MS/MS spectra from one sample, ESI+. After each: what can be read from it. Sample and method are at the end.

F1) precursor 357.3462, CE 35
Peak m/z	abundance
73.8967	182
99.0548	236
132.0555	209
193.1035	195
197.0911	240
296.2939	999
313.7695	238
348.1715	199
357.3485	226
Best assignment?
Tentative composition C21H45N2O2+. This scan alone may not settle the call. The spectrum may be mixed. Retention time: 163 s.

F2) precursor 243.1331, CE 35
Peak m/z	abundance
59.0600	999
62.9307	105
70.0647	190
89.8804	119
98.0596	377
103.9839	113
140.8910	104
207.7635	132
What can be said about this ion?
Likely formula C11H18N2O4 ([M+H]+, ion C11H19N2O4+). The spectrum may be mixed. Retention time: 165 s.
Annotated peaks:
98.0596 = C5H8NO+
70.0647 = C4H8N+
59.0600 = C2H7N2+
Candidates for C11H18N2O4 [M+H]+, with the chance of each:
CC(C)C(NC(=O)C1CCCN1C=O)C(=O)O (in silico) 0.08
CC(C)C(NC(=O)CN1CCCC1=O)C(=O)O 0.05
something else 0.87

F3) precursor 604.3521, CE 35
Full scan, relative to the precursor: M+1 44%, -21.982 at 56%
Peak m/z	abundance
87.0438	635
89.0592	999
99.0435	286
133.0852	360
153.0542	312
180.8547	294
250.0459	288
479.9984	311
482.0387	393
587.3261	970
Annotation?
Likely formula C26H50O14 ([M+NH4]+, ion C26H54NO14+). This scan alone may not settle the call. Retention time: 165 s.
Annotated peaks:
587.3261 = C26H51O14+ loss of NH3
250.0459 = C12H10O6+•
153.0542 = C8H9O3+
133.0852 = C6H13O3+
99.0435 = C5H7O2+
89.0592 = C4H9O2+
87.0438 = C4H7O2+

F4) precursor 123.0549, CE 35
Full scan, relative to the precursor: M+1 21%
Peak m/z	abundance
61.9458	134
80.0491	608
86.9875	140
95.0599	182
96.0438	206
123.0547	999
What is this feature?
Neutral losses: HCN to 96.0438, CO to 95.0599, HNCO to 80.0491. Formula: undetermined. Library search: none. Retention time: 168 s.

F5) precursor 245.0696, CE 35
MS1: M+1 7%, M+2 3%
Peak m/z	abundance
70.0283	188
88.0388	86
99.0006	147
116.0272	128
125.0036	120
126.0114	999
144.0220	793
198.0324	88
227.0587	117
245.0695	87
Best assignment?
Tentatively CON=C(C(=O)NCCO)c1csc(N)n1 (C8H12N4O3S, [M+H]+). Retention time: 168 s.
Annotated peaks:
245.0695 = C8H13N4O3S+ (precursor)
227.0587 = C8H11N4O2S+ loss of H2O
198.0324 = C7H8N3O2S+ loss of CH5NO
144.0220 = C4H6N3OS+
126.0114 = C4H4N3S+
125.0036 = C4H3N3S+•
116.0272 = C3H6N3S+
99.0006 = C3H3N2S+
88.0388 = C3H6NO2+
70.0283 = C3H4NO+
Candidates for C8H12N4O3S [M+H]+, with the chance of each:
CON=C(C(=O)NCCO)c1csc(N)n1 0.56
something else 0.44

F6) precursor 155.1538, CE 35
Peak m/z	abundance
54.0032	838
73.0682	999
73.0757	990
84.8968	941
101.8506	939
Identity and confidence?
Ion formula C9H19N2+; adduct and structure open. This scan alone may not settle the call. Much of the strong signal is not assigned to this ion. Retention time: 169 s.

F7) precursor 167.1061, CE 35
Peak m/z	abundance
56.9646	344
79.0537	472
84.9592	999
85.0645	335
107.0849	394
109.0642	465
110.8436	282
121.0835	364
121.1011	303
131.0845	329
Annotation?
Likely formula C10H14O2 ([M+H]+, ion C10H15O2+). Retention time: 170 s.

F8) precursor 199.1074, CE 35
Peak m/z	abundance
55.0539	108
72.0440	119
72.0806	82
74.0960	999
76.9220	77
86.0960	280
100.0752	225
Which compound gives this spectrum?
Likely formula C9H14N2O3 ([M+H]+, ion C9H15N2O3+). The spectrum may be mixed. Retention time: 171 s.
Annotated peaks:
100.0752 = C5H10NO+ loss of C4H5NO2
86.0960 = C5H12N+
74.0960 = C4H12N+
72.0806 = C4H10N+
72.0440 = C3H6NO+
55.0539 = C4H7+

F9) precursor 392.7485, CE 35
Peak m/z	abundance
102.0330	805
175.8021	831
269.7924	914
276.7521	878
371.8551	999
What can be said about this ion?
Reads as inorganic or metal-containing ion. Retention time: 172 s.

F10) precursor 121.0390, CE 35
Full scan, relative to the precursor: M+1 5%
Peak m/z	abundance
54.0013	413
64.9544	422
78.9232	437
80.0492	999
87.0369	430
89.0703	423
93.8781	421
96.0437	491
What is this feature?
Tentative composition C6H5N2O+. This scan alone may not settle the call. Much of the strong signal is not assigned to this ion. Retention time: 173 s.

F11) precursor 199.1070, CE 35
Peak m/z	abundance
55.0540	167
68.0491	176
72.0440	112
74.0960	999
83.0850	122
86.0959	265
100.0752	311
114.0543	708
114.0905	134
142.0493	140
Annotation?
Likely formula C9H14N2O3 ([M+H]+, ion C9H15N2O3+). The spectrum may be mixed. Retention time: 173 s.
Annotated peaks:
142.0493 = C6H8NO3+ loss of C3H7N
114.0905 = C6H12NO+ loss of C3H3NO2
114.0543 = C5H8NO2+ loss of C4H7NO
100.0752 = C5H10NO+ loss of C4H5NO2
86.0959 = C5H12N+
83.0850 = C6H11+
74.0960 = C4H12N+
72.0440 = C3H6NO+
68.0491 = C4H6N+
55.0540 = C4H7+

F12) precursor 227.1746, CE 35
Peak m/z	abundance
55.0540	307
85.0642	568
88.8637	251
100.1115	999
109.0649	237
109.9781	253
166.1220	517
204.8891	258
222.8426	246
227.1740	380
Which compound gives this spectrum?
Tentative composition C12H23N2O2+. The spectrum may be mixed. Retention time: 173 s.
Annotated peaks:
227.1740 = C12H23N2O2+ (precursor)
166.1220 = C10H16NO+ loss of C2H7NO
109.0649 = C7H9O+
100.1115 = C6H14N+
85.0642 = C5H9O+
55.0540 = C4H7+
Candidates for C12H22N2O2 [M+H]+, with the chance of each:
1,8-diazacyclotetradecane-2,7-dione, O=C1CCCCC(=O)NCCCCCCN1 0.16
N'-hex-5-enylhexanediamide, C=CCCCCNC(=O)CCCCC(N)=O 0.04
something else 0.80

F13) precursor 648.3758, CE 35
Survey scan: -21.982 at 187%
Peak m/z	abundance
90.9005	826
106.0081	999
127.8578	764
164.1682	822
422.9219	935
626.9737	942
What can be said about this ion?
Tentative composition C28H58NO15+. This scan alone may not settle the call. Much of the strong signal is not assigned to this ion. Retention time: 174 s.

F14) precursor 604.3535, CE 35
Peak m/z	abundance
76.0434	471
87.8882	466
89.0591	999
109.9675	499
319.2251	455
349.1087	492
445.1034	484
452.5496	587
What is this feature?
Tentative composition C26H54NO14+. This scan alone may not settle the call. Much of the strong signal is not assigned to this ion. Retention time: 175 s.

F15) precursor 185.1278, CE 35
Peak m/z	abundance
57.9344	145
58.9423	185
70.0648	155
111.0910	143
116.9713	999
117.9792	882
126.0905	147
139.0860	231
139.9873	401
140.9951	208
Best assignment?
Tentative composition C9H17N2O2+. This scan alone may not settle the call. Much of the strong signal is not assigned to this ion. The spectrum may be mixed. Retention time: 175 s.

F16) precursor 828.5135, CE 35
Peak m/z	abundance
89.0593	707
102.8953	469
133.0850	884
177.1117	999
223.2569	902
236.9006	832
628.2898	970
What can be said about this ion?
Tentatively OCCOCCOCCOCCOCCOCCOCCOCCOCCOCCOCCOCCOCCOCCOCCOCCOCCOCCO (C36H74O19, [M+NH4]+). Much of the strong signal is not assigned to this ion. Retention time: 176 s.

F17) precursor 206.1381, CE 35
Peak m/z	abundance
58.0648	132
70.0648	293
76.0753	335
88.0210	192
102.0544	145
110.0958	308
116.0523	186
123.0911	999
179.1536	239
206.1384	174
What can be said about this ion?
Ion formula C9H20NO4+; adduct and structure open. Much of the strong signal is not assigned to this ion. The spectrum may be mixed. Retention time: 177 s.

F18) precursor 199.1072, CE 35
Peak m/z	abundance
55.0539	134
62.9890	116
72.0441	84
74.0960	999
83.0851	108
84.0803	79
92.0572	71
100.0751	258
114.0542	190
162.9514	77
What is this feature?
Likely formula C9H14N2O3 ([M+H]+, ion C9H15N2O3+). The spectrum may be mixed. Retention time: 177 s.
Annotated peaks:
114.0542 = C5H8NO2+ loss of C4H7NO
100.0751 = C5H10NO+ loss of C4H5NO2
84.0803 = C5H10N+
83.0851 = C6H11+
74.0960 = C4H12N+
72.0441 = C3H6NO+
55.0539 = C4H7+

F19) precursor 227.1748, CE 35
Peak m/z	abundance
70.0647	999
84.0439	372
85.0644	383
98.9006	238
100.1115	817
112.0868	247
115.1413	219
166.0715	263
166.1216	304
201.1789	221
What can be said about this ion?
Tentative composition C12H23N2O2+. The spectrum may be mixed. Retention time: 177 s.
Annotated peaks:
166.1216 = C10H16NO+ loss of C2H7NO
100.1115 = C6H14N+
85.0644 = C5H9O+
84.0439 = C4H6NO+
70.0647 = C4H8N+

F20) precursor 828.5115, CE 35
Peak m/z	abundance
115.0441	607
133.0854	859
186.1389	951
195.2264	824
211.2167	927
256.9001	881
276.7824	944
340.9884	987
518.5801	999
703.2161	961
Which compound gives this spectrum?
Tentative composition C36H78NO19+. This scan alone may not settle the call. Much of the strong signal is not assigned to this ion. Retention time: 179 s.

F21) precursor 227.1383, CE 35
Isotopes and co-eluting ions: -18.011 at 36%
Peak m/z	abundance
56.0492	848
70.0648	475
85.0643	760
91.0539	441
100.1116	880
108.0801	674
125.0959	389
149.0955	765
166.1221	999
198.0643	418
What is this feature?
Tentative composition C11H19N2O3+. Retention time: 180 s.
Annotated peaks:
166.1221 = C10H16NO+ loss of CH3NO2
149.0955 = C10H13O+ loss of CH6N2O2
125.0959 = C8H13O+
108.0801 = C7H10N+
100.1116 = C6H14N+
91.0539 = C7H7+
85.0643 = C5H9O+
70.0648 = C4H8N+
56.0492 = C3H6N+

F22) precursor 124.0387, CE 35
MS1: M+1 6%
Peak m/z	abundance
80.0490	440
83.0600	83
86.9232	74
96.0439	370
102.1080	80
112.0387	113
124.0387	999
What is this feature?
[M+H]+ of C6H5NO2, probably nicotinic acid, O=C(O)c1cccnc1. Likely class: Pyridines and derivatives. Retention time: 181 s.
Annotated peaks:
124.0387 = C6H6NO2+ (precursor)
96.0439 = C5H6NO+ loss of CO
80.0490 = C5H6N+ loss of CO2
Candidates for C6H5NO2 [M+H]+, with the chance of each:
nicotinic acid, O=C(O)c1cccnc1 0.73
Isonicotinic acid, O=C(O)c1ccncc1 0.07
1,4-dihydrofuro[3,4-b]pyrrol-6-one, O=C1OCc2cc[nH]c21 0.03
something else 0.17

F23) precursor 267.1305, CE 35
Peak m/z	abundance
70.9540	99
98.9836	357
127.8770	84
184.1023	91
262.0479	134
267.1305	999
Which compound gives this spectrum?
Tentative composition C11H20N2NaO4+. This scan alone may not settle the call. Retention time: 182 s.

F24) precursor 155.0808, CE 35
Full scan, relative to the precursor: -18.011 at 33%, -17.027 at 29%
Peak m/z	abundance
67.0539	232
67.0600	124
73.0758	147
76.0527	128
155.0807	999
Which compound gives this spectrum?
Tentative composition C7H11N2O2+. Retention time: 184 s.
Annotated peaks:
155.0807 = C7H11N2O2+ (precursor)
73.0758 = C3H9N2+ loss of C4H2O2
67.0539 = C5H7+ loss of C2H4N2O2

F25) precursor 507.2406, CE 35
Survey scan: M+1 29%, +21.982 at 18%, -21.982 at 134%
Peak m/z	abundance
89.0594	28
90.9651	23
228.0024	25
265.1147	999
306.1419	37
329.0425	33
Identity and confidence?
Tentative composition C22H36N4NaO8+. Retention time: 185 s.
Annotated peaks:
265.1147 = C11H18N2NaO4+

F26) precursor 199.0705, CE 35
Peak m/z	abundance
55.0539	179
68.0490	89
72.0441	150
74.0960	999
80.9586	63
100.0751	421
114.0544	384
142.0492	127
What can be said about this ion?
Ion formula C8H11N2O4+; adduct and structure open. This scan alone may not settle the call. The spectrum may be mixed. Retention time: 186 s.
Annotated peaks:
142.0492 = C6H8NO3+ loss of C2H3NO
114.0544 = C5H8NO2+ loss of C3H3NO2
100.0751 = C5H10NO+ loss of C3HNO3
72.0441 = C3H6NO+
68.0490 = C4H6N+
55.0539 = C4H7+

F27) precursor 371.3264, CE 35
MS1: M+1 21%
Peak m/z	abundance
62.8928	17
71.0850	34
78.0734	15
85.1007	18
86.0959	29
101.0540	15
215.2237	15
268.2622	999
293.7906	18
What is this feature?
Tentative composition C21H43N2O3+. Retention time: 186 s.
Annotated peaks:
268.2622 = C17H34NO+

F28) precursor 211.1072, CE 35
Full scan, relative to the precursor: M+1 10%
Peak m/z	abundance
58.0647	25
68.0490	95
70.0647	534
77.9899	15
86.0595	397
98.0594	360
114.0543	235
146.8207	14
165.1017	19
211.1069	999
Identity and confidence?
[M+H]+ of C10H14N2O3; a weak lead is Cyclic-Pro-hyp, O=C1C2CC(O)CN2C(=O)C2CCCN12 or something close to it. Likely class: Carboxylic acids and derivatives. Retention time: 188 s.
Annotated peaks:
211.1069 = C10H15N2O3+ (precursor)
114.0543 = C5H8NO2+ loss of C5H7NO
98.0594 = C5H8NO+
86.0595 = C4H8NO+
70.0647 = C4H8N+
68.0490 = C4H6N+
58.0647 = C3H8N+
Candidates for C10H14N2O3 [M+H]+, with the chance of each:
Cyclic-Pro-hyp, O=C1C2CC(O)CN2C(=O)C2CCCN12 0.60
something else 0.40

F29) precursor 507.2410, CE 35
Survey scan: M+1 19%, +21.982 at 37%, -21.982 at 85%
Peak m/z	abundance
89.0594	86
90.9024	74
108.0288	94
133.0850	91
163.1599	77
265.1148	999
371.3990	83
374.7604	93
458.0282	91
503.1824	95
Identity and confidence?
Tentative composition C22H36N4NaO8+. This scan alone may not settle the call. Retention time: 189 s.
Annotated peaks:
265.1148 = C11H18N2NaO4+
133.0850 = C6H13O3+
108.0288 = C2H6NO4+
89.0594 = C4H9O2+

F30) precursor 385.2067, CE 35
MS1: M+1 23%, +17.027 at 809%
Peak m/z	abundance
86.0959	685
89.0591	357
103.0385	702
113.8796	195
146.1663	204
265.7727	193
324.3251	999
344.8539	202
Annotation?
Formula: undetermined. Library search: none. Retention time: 190 s.

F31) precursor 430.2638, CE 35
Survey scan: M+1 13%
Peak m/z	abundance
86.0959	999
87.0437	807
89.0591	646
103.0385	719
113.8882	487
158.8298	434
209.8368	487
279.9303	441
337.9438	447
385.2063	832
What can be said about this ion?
Ion formula C18H40NO10+; adduct and structure open. This scan alone may not settle the call. Retention time: 194 s.
Annotated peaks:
103.0385 = C4H7O3+
89.0591 = C4H9O2+
87.0437 = C4H7O2+

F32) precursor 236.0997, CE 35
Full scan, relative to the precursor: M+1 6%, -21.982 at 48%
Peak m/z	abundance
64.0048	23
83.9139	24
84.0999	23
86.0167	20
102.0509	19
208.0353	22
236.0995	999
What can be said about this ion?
Ion formula C9H15N3NaO3+; adduct and structure open. This ion alone may not settle the call. Retention time: 194 s.

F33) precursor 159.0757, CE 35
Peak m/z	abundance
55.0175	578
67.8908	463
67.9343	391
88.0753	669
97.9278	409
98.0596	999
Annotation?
Likely formula C6H10N2O3 ([M+H]+, ion C6H11N2O3+). The spectrum may be mixed. Retention time: 194 s.
Annotated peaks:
98.0596 = C5H8NO+ loss of CH3NO2
88.0753 = C4H10NO+ loss of C2HNO2
55.0175 = C3H3O+
Candidates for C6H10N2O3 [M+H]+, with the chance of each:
2-(prop-2-enoylamino)ethyl carbamate, C=CC(=O)NCCOC(N)=O 0.11
1-(Hydroxymethyl)-5,5-dimethylhydantoin, CC1(C)C(=O)NC(=O)N1CO 0.04
something else 0.85

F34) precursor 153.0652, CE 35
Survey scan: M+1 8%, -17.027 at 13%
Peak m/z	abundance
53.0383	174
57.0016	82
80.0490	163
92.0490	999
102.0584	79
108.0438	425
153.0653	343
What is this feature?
[M+H]+ of C7H8N2O2, probably N1-Methyl-4-pyridone-3-carboxamide, Cn1ccc(=O)c(C(N)=O)c1. Retention time: 195 s.
Annotated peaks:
153.0653 = C7H9N2O2+ (precursor)
108.0438 = C6H6NO+ loss of CH3NO
92.0490 = C6H6N+ loss of CH3NO2
80.0490 = C5H6N+ loss of C2H3NO2
53.0383 = C4H5+
Candidates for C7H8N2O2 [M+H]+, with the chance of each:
N1-Methyl-4-pyridone-3-carboxamide, Cn1ccc(=O)c(C(N)=O)c1 0.74
N1-Methyl-2-pyridone-5-carboxamide, Cn1cc(C(N)=O)ccc1=O 0.19
something else 0.07

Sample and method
Source: Homo sapiens
MS platform: Obitrap ID-X Tribrid
Study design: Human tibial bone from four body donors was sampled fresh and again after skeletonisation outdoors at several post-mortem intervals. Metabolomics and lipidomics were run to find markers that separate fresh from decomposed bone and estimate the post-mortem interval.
Run details: time: 2-10 days (fresh, pre-placement); method: HILIC, positive ESI, metabolomics; decomposition stage: Fresh; clinical group: deceased body donor; material: tibial bone
Project: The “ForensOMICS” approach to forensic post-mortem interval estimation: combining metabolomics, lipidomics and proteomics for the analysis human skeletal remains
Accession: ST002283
